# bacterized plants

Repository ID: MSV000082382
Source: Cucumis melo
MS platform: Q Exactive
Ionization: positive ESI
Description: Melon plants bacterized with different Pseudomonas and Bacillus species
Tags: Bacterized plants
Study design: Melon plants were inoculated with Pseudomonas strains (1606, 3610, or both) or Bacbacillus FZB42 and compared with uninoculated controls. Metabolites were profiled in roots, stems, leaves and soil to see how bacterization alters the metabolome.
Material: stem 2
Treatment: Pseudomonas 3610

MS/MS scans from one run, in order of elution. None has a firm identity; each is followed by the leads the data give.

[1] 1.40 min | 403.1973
83.0493 <6> [C5H7O+] / 91.0543 <2> / 93.0700 <28> [C7H9+] / 95.0857 <2> / 121.0649 <100> [C8H9O+] / 127.0755 <8> [C7H11O2+] / 135.1170 <3> / 149.0964 <2> / 155.1072 <5> [C9H15O2+] / 159.1175 <10> [C12H15+] / 177.1279 <2> / 187.1121 <6> [C13H15O+] / 205.1227 <58> [C13H17O2+] / 223.1328 <13> [C13H19O3+]
Annotation: Ion C19H31O9+, likely [M+H]+ of C19H30O9; structure open.

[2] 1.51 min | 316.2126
84.0808 <2> / 85.0648 <3> / 99.0437 <2> / 100.1147 <1> / 102.0915 <3> / 115.0391 <5> [C5H7O3+] / 154.0860 <2> / 159.0656 <23> [C7H11O4+] / 176.0917 <17> [C7H14NO4+] / 216.1234 <84> [C10H18NO4+] / 247.1052 <2> / 316.2118 <100> [C16H30NO5+ precursor]
Annotation: Tentatively COC(=O)CCC(=O)OCCN1C(C)(C)CC(O)CC1(C)C (C16H29NO5, [M+H]+).
Candidates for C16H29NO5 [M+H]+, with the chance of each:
  COC(=O)CCC(=O)OCCN1C(C)(C)CC(O)CC1(C)C, p=0.65
  C=C(CC(=O)OC)OOCCN1C(C)(C)CC(O)CC1(C)C, p=0.06
  COC(=O)CCC(=O)OCCN1C(C)(C)CCC(O)C1(C)C, p=0.03
  other, p=0.26

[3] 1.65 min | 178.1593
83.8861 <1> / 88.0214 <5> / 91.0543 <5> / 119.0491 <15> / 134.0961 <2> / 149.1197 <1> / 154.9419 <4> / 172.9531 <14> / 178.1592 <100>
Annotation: Ion formula probably C12H20N+. The call may need more than this one scan.

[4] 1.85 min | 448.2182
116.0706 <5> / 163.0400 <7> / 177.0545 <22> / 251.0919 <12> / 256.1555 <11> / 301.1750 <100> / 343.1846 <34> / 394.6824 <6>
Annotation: Ion formula probably C20H34NO10+. A better scan would help confirm this.

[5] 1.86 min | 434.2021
85.0287 <7> [C4H5O2+] / 91.0549 <5> [C7H7+] / 98.8636 <4> / 131.0492 <100> [C9H7O+] / 137.0596 <6> [C8H9O2+] / 148.0522 <5> / 151.0749 <7> [C9H11O2+] / 163.0757 <93> [C10H11O2+] / 166.0627 <17> [C9H10O3+•] / 181.0854 <50> [C10H13O3+] / 196.2397 <4> / 237.1123 <10> [C13H17O4+] / 255.1227 <47> [C13H19O5+] / 425.2112 <5>
Annotation: Tentatively COc1cc(C=CCO)ccc1OC(CO)COC1OC(CO)C(O)C(O)C1O or a related isomer (C19H28O10, [M+NH4]+).
Candidates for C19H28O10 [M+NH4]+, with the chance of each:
  COc1cc(C=CCO)ccc1OC(CO)COC1OC(CO)C(O)C(O)C1O, p=0.28
  COc1cc(C=CCOC(CO)COC2OC(CO)C(O)C(O)C2O)ccc1O, p=0.13
  other, p=0.59

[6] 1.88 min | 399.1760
94.9228 <2> / 145.1023 <2> / 150.9447 <2> / 152.0707 <16> [C8H10NO2+] / 166.0862 <2> / 182.0812 <4> / 194.0813 <100> [C10H12NO3+] / 212.0918 <86> [C10H14NO4+] / 271.1086 <13> [C15H15N2O3+] / 335.1221 <3>
Annotation: Ion C18H27N2O8+, likely [M+H]+ of C18H26N2O8; structure open.

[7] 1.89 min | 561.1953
137.0598 <5> [C8H9O2+] / 175.0752 <3> / 203.0527 <100> [C6H12NaO6+] / 381.1313 <13> [C20H22NaO6+] / 561.1945 <43> [C26H34NaO12+ precursor]
Annotation: [M+Na]+ of C26H34O12; probably Tanegoside (Not validated), COc1cc(C2OCC(C(OC3OC(CO)C(O)C(O)C3O)c3ccc(O)c(OC)c3)C2CO)ccc1O or a near isomer. Likely class: Lignan glycosides.
Candidates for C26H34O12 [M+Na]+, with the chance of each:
  Tanegoside (Not validated), COc1cc(C2OCC(C(OC3OC(CO)C(O)C(O)C3O)c3ccc(O)c(OC)c3)C2CO)ccc1O, p=0.18
  other, p=0.82

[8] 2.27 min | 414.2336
83.9889 <5> / 85.0285 <100> [C4H5O2+] / 97.0284 <58> [C5H5O2+] / 115.0390 <28> [C5H7O3+] / 127.0391 <52> [C6H7O3+] / 133.0499 <40> [C5H9O4+] / 145.0496 <63> [C6H9O4+] / 163.0600 <12> [C6H11O5+] / 198.1558 <6> / 259.0818 <10> / 310.2204 <6>
Annotation: Tentatively hexyl 6-O-pentopyranosylhexopyranoside, CCCCCCOC1OC(COC2OCC(O)C(O)C2O)C(O)C(O)C1O or a related isomer (C17H32O10, [M+NH4]+). Likely class: Fatty Acyls.
Candidates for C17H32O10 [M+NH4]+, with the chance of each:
  hexyl 6-O-pentopyranosylhexopyranoside, CCCCCCOC1OC(COC2OCC(O)C(O)C2O)C(O)C(O)C1O, p=0.42
  1-Hexanol arabinosylglucoside, CCCCCCOC1OC(COC2OC(CO)C(O)C2O)C(O)C(O)C1O, p=0.09
  other, p=0.49
